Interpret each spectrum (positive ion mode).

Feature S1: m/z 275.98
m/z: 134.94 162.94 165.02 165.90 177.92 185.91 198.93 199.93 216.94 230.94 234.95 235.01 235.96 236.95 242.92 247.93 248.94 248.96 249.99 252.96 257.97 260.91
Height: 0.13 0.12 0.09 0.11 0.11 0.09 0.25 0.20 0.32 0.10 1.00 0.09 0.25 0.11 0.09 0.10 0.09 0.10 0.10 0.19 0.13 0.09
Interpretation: Reads as inorganic or metal-containing ion. It comes off at 49.0 min.

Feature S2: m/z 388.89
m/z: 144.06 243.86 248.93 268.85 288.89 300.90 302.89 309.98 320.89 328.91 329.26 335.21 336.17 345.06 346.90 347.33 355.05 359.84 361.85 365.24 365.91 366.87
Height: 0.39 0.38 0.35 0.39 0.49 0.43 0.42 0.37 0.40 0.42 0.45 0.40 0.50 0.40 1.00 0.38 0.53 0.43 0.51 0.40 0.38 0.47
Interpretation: Reads as inorganic or metal-containing ion. It comes off at 49.1 min.

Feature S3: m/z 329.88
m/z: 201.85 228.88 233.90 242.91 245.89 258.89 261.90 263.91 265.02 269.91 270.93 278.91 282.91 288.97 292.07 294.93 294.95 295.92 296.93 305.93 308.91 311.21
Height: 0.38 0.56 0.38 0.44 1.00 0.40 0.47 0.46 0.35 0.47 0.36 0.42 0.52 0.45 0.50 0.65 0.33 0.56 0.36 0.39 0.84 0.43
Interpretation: Reads as inorganic or metal-containing ion. It comes off at 49.1 min.

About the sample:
Organism or sample type: Mus musculus
Instrument: maXis
Material: brain
Project: Autism MIA mouse model 20140808
Accession: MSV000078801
